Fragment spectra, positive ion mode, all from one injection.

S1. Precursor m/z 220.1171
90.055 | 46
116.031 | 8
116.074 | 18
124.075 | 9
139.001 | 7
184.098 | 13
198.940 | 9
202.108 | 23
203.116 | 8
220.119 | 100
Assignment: Likely formula C9H17NO5 ([M+H]+, ion C9H18NO5+). Observed at 2.1 min.

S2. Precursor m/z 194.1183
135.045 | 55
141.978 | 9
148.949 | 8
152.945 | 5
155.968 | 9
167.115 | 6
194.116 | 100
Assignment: Ion formula C11H16NO2+; adduct and structure open. A better scan would help confirm this. Observed at 2.1 min.

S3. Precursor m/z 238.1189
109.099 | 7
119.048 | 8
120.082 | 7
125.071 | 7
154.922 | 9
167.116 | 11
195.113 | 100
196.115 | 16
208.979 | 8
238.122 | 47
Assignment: Precursor loses HNCO to 195.113. By mass alone: 125.071 C6H9N2O+. Tentative formulas, best first: C11H16N3O3+ (41% of fragment height). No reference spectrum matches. Observed at 2.1 min.

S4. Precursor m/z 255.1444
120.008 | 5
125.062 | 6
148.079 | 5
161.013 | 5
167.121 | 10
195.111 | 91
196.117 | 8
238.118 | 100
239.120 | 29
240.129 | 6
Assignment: Ion formula probably C11H19N4O3+. A better scan would help confirm this. Observed at 2.1 min.

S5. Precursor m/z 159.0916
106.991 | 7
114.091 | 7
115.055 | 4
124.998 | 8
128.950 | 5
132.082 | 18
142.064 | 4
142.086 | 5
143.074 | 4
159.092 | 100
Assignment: Likely formula C10H10N2 ([M+H]+, ion C10H11N2+). Observed at 2.3 min.

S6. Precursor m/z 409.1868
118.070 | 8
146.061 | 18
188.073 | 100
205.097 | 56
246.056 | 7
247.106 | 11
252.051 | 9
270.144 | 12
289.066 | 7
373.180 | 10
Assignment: Ion formula C22H25N4O4+; adduct and structure open. Much of the strong signal is not assigned to this ion. Observed at 2.3 min.

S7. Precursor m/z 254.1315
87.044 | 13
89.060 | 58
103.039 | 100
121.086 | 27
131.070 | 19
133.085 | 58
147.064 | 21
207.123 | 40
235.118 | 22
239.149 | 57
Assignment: No formula scored well. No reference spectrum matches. Observed at 2.4 min.

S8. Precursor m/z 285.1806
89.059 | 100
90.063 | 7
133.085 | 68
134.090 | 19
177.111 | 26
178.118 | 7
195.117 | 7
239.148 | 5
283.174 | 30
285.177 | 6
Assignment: By mass alone: 89.059 C4H9O2+. Often a marker: 89.059 (polyethylene glycol unit); isomers are possible. Tentative formulas, best first: C14H25N2O4+ (51% of fragment height). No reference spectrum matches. Observed at 2.5 min.

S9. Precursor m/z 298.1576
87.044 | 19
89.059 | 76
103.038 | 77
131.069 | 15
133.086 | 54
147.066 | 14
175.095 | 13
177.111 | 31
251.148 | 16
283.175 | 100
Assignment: By mass alone: 89.059 C4H9O2+, 87.044 C4H7O2+. Often a marker: 89.059 (polyethylene glycol unit); isomers are possible. No formula scored well. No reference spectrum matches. Observed at 2.5 min.

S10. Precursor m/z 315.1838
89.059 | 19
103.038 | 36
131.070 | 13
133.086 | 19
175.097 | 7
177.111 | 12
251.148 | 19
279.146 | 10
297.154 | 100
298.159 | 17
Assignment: Reads as magnesium adduct ion (MgC15H31O3S+). Confidence 0.50. Observed at 2.5 min.

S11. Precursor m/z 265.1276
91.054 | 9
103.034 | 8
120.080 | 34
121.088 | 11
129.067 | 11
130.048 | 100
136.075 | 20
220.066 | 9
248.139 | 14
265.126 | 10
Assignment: By mass alone: 120.080 C8H10N+. Often a marker: 120.080 (phenylalanine immonium); isomers are possible. No formula scored well. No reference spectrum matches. Observed at 2.5 min.

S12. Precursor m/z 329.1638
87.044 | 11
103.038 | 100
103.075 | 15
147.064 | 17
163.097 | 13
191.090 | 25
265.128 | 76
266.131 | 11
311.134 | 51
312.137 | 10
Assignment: By mass alone: 103.038 C4H7O3+, 87.044 C4H7O2+. No formula scored well. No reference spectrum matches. Observed at 2.5 min.

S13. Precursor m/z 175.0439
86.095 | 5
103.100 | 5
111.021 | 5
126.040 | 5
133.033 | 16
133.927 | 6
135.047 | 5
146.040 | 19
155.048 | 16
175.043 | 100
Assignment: Precursor loses C2H2O to 133.033. No formula scored well. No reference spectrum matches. Observed at 2.5 min.

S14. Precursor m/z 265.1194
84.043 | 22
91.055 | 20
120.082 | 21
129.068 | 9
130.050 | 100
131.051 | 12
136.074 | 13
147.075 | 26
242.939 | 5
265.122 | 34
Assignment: By mass alone: 130.050 C5H8NO3+, 91.055 C7H7+. Often a marker: 91.055 (benzyl or tropylium); isomers are possible. Tentative formulas, best first: C13H17N2O4+ (37% of fragment height). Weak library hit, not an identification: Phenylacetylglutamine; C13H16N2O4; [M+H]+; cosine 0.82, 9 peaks. Observed at 2.5 min.

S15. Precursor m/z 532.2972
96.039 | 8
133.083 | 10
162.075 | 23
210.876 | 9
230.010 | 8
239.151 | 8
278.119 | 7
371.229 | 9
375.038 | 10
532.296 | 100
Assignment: No formula scored well. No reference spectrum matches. Observed at 2.5 min.

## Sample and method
Source: Homo sapiens
Mass spectrometer: maXis impact HD
Preparation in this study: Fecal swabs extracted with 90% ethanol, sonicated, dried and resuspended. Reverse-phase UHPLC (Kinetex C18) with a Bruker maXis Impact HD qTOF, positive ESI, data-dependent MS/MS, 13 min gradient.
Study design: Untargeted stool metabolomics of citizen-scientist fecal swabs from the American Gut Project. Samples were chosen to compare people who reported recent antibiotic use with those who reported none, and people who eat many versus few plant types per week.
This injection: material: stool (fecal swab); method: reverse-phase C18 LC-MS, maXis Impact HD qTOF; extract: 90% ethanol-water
Title: American Gut Phase 1 - Metabolomics
